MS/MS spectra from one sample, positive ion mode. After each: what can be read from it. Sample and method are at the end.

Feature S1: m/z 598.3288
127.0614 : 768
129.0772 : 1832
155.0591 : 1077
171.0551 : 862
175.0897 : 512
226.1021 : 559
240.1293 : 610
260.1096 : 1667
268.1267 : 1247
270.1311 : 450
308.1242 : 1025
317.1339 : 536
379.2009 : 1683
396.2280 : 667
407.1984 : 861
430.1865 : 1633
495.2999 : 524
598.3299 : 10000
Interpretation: No confident formula. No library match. Eluted at 1.6 min.

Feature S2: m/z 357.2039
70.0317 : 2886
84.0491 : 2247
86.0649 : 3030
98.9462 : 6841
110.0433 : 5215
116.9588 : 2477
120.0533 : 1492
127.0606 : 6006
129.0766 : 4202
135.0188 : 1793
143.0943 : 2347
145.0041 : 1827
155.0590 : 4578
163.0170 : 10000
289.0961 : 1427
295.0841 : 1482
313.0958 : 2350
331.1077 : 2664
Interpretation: No confident formula. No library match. Eluted at 1.7 min.

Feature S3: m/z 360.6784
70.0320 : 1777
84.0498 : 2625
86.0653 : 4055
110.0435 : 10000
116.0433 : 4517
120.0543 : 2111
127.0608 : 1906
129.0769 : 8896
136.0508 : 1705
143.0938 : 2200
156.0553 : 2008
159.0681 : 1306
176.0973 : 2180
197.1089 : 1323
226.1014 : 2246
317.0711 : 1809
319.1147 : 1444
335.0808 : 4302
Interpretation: Low-mass fragments fit 156.0553 C9H6N3+. No confident formula. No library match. Eluted at 1.6 min.

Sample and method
Species: Paenibacillus
Acquired on: impact HD
Sample: treatment: coffee extract; medium: Nutrient Broth; material: bacterial culture extract; time: 48 h
Data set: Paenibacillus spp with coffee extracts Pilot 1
